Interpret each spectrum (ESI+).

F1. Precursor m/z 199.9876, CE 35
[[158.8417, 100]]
Likely inorganic or metal-containing ion. The spectrum may be mixed. RT 3692 s.

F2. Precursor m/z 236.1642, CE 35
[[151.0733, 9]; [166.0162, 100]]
Best ion formula, uncertain: C14H22NO2+. This scan alone may not settle the call. Much of the strong signal is not assigned to this ion. RT 3699 s.

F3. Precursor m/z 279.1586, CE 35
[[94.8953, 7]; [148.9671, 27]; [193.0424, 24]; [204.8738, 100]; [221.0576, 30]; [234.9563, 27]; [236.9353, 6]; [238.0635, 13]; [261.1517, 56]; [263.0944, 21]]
Best ion formula, uncertain: C16H23O4+. Much of the strong signal is not assigned to this ion. RT 3702 s.

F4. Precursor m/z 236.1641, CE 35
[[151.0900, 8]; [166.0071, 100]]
Best ion formula, uncertain: C14H22NO2+. This scan alone may not settle the call. Much of the strong signal is not assigned to this ion. RT 3702 s.

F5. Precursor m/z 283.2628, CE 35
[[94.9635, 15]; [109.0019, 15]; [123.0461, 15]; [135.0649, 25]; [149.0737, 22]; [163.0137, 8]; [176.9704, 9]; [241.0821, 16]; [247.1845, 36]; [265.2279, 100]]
Best ion formula, uncertain: C18H35O2+. Much of the strong signal is not assigned to this ion. RT 3713 s.

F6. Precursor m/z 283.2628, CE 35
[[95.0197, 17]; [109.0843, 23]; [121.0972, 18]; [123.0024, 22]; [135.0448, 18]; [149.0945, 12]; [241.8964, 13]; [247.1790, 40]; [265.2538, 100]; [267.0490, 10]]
Likely the lipid FA 18:1 (C18H34O2, [M+H]+). Much of the strong signal is not assigned to this ion. RT 3715 s.

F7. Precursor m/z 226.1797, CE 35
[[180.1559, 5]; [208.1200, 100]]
Best ion formula, uncertain: C13H24NO2+. This ion alone may not settle the call. Much of the strong signal is not assigned to this ion. RT 3735 s.

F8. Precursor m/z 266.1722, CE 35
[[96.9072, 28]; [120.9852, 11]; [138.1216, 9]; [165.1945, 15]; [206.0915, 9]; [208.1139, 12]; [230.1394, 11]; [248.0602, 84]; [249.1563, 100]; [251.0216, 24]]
Best ion formula, uncertain: C13H25NNaO3+. This ion alone may not settle the call. Much of the strong signal is not assigned to this ion. The spectrum may be mixed. RT 3736 s.

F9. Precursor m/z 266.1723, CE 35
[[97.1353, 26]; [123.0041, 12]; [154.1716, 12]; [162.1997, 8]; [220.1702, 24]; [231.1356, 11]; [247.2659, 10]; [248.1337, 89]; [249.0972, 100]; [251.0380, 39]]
Best ion formula, uncertain: C13H25NNaO3+. This ion alone may not settle the call. Much of the strong signal is not assigned to this ion. The spectrum may be mixed. RT 3740 s.

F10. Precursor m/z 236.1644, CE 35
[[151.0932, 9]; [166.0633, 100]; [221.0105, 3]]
Best ion formula, uncertain: C14H22NO2+. Much of the strong signal is not assigned to this ion. RT 3744 s.

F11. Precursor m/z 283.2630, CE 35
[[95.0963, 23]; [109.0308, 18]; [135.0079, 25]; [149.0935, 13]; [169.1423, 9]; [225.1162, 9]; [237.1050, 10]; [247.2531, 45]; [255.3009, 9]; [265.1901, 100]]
Best ion formula, uncertain: C18H35O2+. Much of the strong signal is not assigned to this ion. RT 3746 s.

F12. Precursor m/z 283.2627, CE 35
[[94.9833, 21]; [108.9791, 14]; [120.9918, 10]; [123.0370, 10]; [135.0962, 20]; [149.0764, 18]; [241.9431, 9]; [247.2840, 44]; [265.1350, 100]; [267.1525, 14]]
Best ion formula, uncertain: C18H35O2+. Much of the strong signal is not assigned to this ion. RT 3757 s.

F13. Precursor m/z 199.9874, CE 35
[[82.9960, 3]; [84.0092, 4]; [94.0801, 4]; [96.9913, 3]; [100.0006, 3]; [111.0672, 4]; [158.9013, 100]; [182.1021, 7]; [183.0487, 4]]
Likely inorganic or metal-containing ion. RT 3771 s.

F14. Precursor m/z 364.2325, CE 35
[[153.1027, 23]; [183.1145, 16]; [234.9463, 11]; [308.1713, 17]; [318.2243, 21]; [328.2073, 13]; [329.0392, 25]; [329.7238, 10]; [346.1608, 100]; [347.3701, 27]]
Precursor loses C4H8 to 308.1713. No confident formula. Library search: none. RT 3776 s.

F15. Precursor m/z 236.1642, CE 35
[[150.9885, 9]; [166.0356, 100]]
Best ion formula, uncertain: C14H22NO2+. Much of the strong signal is not assigned to this ion. RT 3824 s.

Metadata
Acquired on: LTQ-FT (Thermo Fisher Scientific)
This injection: a blank or control run
Title: LC-MS analysis of parsley
